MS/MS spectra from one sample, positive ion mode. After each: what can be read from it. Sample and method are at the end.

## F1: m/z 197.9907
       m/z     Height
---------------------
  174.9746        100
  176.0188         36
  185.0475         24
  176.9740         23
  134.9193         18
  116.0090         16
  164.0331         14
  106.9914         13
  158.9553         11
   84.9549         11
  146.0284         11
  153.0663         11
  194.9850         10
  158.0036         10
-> Likely inorganic or metal-containing ion. A better scan would help confirm this. tR 0.6 min.

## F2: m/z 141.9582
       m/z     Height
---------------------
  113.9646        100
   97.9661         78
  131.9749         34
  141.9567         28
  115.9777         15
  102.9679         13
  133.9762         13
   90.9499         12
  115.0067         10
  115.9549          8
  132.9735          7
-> Likely inorganic or metal-containing ion. tR 0.6 min.

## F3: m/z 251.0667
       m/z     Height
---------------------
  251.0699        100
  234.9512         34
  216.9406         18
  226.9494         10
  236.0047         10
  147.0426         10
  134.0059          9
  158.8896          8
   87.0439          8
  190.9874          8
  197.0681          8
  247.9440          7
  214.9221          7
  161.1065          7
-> Composition C14H12NaO3+; not identified further. Another ion of the same compound would help confirm this. tR 0.4 min.

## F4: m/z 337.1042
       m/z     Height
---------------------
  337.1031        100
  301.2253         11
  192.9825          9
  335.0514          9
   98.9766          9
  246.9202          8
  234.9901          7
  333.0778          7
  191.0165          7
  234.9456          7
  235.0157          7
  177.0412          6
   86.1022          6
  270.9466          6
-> Tentative composition C16H21N2O2S2+. A better scan would help confirm this. tR 0.4 min.

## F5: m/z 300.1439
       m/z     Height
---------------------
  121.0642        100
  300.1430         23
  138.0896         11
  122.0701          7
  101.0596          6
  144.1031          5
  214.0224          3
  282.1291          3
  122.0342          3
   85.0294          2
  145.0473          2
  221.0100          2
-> Composition C14H22NO6+; not identified further. A better scan would help confirm this. tR 0.3 min.
Peaks: 300.1430 = C14H22NO6+ precursor; 144.1031 = C7H14NO2+ (C7H8O4 lost); 121.0642 = C8H9O+ (C6H13NO5 lost); 101.0596 = C5H9O2+ (C9H13NO4 lost)

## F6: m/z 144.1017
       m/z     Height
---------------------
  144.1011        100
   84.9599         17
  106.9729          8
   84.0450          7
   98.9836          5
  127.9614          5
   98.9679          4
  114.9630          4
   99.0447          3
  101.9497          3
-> Tentative composition C7H14NO2+. tR 0.5 min.

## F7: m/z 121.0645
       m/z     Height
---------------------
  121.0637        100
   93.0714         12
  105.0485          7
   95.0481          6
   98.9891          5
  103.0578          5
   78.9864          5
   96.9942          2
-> Composition C8H9O+; not identified further. A better scan would help confirm this. tR 0.5 min.

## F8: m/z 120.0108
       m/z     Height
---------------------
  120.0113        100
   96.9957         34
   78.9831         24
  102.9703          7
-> Tentative composition C3H6NO2S+. A better scan would help confirm this. tR 0.7 min.

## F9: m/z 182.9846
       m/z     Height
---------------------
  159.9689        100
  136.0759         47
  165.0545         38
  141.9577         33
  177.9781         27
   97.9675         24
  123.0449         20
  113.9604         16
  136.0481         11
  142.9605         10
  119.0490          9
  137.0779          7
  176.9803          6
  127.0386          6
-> Likely inorganic or metal-containing ion. tR 0.4 min.

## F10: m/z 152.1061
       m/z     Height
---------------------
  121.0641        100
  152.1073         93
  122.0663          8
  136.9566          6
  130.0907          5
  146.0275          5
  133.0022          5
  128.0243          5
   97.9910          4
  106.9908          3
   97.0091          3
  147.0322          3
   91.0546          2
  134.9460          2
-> Composition C9H14NO+; not identified further. A better scan would help confirm this. tR 0.6 min.
Peaks: 152.1073 = C9H14NO+ precursor; 121.0641 = C8H9O+ (CH5N lost)

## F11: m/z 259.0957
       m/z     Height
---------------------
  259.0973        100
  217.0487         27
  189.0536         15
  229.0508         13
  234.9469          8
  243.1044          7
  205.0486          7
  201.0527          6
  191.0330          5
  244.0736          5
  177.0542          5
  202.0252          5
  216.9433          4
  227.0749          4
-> C15H15O4+; most likely C15H14O4 as [M+H]+. No structure assigned. tR 0.4 min.
Peaks: 259.0973 = C15H15O4+ precursor; 229.0508 = C13H9O4+ (C2H6 lost); 217.0487 = C12H9O4+ (C3H6 lost); 205.0486 = C11H9O4+ (C4H6 lost); 201.0527 = C12H9O3+ (C3H6O lost); 191.0330 = C10H7O4+ (C5H8 lost); 189.0536 = C11H9O3+ (C4H6O lost); 177.0542 = C10H9O3+ (C5H6O lost)
Possible structures (probability): Ptaeroxylin, CC1=CCc2c(cc3oc(C)cc(=O)c3c2O)OC1 as [M+H]+ (31%); 5-De-O-methyltoddanol, C=C(C)C(O)Cc1c(OC)cc2oc(=O)ccc2c1O as [M+H-H2O]+ (3%); not listed (66%)

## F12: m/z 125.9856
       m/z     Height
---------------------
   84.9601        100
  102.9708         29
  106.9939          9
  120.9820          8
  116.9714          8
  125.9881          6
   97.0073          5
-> Probably not a sample metabolite as such: calcium adduct ion, CaC3H4NO2+. A better scan would help confirm this. tR 0.6 min.

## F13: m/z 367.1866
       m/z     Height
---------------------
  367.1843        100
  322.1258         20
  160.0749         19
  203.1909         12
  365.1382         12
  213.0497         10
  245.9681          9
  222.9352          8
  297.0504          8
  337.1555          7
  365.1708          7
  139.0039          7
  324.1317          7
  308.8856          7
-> Composition C18H27N2O6+; not identified further. A better scan would help confirm this. tR 0.7 min.

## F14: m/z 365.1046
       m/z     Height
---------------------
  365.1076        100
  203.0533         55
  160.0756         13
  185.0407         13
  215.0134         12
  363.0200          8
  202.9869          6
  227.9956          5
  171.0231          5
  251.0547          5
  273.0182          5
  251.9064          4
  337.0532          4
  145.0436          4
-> Tentative composition C12H22NaO11+. Likely class: Organooxygen compounds. tR 0.3 min.
Peaks: 365.1076 = C12H22NaO11+ precursor; 203.0533 = C6H12NaO6+ (C6H10O5 lost); 185.0407 = C6H10NaO5+ (C6H12O6 lost)

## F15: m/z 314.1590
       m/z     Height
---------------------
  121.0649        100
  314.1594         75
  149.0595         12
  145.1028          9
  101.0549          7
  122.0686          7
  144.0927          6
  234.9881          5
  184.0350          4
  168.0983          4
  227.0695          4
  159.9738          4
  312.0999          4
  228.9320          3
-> Composition C15H24NO6+; not identified further. A better scan would help confirm this. tR 0.3 min.
Peaks: 314.1594 = C15H24NO6+ precursor; 149.0595 = C9H9O2+ (C6H15NO4 lost); 121.0649 = C8H9O+ (C7H15NO5 lost)

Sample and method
Organism: Citrus sinensis
Instrument: maXis 4G
Preparation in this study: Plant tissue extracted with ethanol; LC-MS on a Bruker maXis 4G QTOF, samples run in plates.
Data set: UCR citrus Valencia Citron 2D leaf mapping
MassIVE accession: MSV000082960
